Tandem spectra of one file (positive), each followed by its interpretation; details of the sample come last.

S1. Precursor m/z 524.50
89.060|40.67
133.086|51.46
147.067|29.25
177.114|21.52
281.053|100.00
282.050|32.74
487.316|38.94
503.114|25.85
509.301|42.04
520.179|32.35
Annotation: Likely siloxane background ion. This scan alone may not settle the call. tR 563 s.

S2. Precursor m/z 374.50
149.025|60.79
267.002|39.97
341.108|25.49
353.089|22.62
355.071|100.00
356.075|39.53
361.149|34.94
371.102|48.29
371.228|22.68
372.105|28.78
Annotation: Likely siloxane background ion. This scan alone may not settle the call. tR 570 s.

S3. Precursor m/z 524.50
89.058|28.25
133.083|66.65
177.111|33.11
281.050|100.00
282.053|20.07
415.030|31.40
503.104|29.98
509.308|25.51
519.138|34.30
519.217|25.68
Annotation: Likely siloxane background ion. This scan alone may not settle the call. tR 574 s.

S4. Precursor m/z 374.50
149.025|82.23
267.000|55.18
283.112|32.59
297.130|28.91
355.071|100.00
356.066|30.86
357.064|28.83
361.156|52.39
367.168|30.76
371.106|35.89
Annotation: Likely siloxane background ion. This scan alone may not settle the call. tR 569 s.

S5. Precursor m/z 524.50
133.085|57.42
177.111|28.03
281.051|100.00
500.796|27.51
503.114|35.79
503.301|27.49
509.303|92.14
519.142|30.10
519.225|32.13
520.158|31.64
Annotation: Likely siloxane background ion. This scan alone may not settle the call. tR 568 s.

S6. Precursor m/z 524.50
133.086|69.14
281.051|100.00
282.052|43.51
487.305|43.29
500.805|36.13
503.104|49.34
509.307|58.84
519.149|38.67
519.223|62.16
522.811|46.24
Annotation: Likely siloxane background ion. This scan alone may not settle the call. tR 571 s.

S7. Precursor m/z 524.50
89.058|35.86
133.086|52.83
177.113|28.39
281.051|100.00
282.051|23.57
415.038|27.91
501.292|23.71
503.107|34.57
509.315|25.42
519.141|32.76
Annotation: Likely siloxane background ion. This scan alone may not settle the call. tR 574 s.

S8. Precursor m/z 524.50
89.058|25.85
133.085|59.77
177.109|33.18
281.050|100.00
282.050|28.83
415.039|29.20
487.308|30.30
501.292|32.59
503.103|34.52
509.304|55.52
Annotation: Likely siloxane background ion. This scan alone may not settle the call. tR 565 s.

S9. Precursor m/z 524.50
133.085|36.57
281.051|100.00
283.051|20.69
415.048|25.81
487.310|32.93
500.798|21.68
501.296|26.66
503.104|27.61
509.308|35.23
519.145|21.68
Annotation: Likely siloxane background ion. This scan alone may not settle the call. tR 566 s.

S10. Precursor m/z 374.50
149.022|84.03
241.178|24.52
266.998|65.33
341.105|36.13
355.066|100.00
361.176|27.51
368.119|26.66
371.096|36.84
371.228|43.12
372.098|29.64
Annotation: Likely siloxane background ion. This scan alone may not settle the call. tR 573 s.

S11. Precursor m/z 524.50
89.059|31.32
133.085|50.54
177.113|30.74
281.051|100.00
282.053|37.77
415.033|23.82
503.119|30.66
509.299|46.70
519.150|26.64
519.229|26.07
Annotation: Likely siloxane background ion. This scan alone may not settle the call. tR 572 s.

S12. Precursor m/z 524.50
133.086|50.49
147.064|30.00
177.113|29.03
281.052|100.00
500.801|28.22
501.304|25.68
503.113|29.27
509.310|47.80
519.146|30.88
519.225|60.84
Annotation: Likely siloxane background ion. This scan alone may not settle the call. tR 568 s.

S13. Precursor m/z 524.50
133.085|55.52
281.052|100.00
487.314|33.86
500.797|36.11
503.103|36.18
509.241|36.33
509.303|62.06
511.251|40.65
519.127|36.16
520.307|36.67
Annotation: Likely siloxane background ion. This scan alone may not settle the call. tR 564 s.

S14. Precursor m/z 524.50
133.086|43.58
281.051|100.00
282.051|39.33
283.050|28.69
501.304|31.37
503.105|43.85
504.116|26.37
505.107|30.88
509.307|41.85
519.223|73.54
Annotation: Likely siloxane background ion. This scan alone may not settle the call. tR 569 s.

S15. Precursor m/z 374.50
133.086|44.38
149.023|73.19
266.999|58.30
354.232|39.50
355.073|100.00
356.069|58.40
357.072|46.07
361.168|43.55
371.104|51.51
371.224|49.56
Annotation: Likely siloxane background ion. This scan alone may not settle the call. tR 574 s.

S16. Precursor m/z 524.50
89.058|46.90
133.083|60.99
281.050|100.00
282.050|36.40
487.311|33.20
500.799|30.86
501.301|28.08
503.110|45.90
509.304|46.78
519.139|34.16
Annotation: Likely siloxane background ion. This scan alone may not settle the call. tR 565 s.

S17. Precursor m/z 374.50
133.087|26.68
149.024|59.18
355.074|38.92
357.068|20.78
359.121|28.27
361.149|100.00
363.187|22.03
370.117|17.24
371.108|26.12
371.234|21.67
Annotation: Likely siloxane background ion. This scan alone may not settle the call. tR 563 s.

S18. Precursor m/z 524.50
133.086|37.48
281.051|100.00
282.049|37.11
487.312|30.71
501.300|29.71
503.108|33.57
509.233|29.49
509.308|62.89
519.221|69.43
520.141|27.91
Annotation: Likely siloxane background ion. This scan alone may not settle the call. tR 570 s.

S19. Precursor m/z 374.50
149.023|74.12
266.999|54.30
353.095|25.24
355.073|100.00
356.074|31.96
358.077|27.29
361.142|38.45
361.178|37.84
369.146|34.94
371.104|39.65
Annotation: Likely siloxane background ion. This scan alone may not settle the call. tR 567 s.

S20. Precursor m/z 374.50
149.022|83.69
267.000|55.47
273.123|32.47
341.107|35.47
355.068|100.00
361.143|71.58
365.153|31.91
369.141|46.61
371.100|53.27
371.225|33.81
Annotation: Likely siloxane background ion. This scan alone may not settle the call. tR 568 s.

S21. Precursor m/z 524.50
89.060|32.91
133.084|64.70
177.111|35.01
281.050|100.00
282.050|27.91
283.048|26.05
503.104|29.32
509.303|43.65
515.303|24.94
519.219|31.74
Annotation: Likely siloxane background ion. This scan alone may not settle the call. tR 573 s.

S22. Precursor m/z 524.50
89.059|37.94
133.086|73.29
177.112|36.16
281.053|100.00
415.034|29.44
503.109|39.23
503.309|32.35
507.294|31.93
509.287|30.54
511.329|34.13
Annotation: Likely siloxane background ion. This scan alone may not settle the call. tR 575 s.

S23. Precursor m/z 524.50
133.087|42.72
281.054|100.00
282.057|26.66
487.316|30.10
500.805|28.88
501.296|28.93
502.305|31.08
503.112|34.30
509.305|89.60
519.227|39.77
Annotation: Likely siloxane background ion. This scan alone may not settle the call. tR 567 s.

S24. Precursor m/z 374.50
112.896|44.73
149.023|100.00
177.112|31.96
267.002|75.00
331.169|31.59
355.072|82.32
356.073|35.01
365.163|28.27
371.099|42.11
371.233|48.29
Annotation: Likely siloxane background ion. This scan alone may not settle the call. tR 574 s.

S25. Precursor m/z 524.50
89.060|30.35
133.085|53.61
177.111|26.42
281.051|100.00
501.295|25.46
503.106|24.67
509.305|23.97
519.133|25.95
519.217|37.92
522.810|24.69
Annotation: Likely siloxane background ion. This scan alone may not settle the call. tR 572 s.

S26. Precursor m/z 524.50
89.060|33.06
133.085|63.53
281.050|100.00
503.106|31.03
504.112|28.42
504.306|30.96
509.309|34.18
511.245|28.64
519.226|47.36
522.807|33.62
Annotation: Likely siloxane background ion. This scan alone may not settle the call. tR 570 s.

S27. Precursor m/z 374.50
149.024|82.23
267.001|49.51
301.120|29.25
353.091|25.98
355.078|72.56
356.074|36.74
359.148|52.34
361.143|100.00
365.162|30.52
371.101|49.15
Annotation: Likely siloxane background ion. This scan alone may not settle the call. tR 565 s.

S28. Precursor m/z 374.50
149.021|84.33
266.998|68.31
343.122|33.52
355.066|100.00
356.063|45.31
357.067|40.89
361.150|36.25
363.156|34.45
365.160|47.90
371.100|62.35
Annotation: Likely siloxane background ion. This scan alone may not settle the call. tR 572 s.

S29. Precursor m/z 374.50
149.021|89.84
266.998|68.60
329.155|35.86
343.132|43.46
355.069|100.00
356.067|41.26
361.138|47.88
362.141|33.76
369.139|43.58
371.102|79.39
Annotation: Likely siloxane background ion. This scan alone may not settle the call. tR 566 s.

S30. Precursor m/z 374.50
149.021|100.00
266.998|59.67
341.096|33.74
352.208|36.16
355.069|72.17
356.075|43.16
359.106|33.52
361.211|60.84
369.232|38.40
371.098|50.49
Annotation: Likely siloxane background ion. This scan alone may not settle the call. tR 575 s.

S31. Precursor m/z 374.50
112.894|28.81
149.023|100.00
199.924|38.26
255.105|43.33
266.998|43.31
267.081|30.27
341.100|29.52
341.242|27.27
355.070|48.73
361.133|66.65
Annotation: Likely siloxane background ion. This scan alone may not settle the call. tR 570 s.

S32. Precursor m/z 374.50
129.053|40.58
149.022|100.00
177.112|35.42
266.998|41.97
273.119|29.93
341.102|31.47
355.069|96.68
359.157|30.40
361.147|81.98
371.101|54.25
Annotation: Likely siloxane background ion. This scan alone may not settle the call. tR 565 s.

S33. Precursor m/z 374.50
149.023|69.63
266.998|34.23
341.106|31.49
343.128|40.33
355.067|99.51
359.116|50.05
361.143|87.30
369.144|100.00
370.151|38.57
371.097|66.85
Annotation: Likely siloxane background ion. This scan alone may not settle the call. tR 567 s.

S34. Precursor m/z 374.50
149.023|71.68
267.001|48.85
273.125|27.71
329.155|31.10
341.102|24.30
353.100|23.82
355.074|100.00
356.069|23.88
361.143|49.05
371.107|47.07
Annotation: Likely siloxane background ion. This scan alone may not settle the call. tR 564 s.

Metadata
Species: Homo sapiens
Acquired on: TripleTOF 5600+
Clinical group: NASH with hepatocellular carcinoma
Material: serum
Method: SWATH positive mode
Project: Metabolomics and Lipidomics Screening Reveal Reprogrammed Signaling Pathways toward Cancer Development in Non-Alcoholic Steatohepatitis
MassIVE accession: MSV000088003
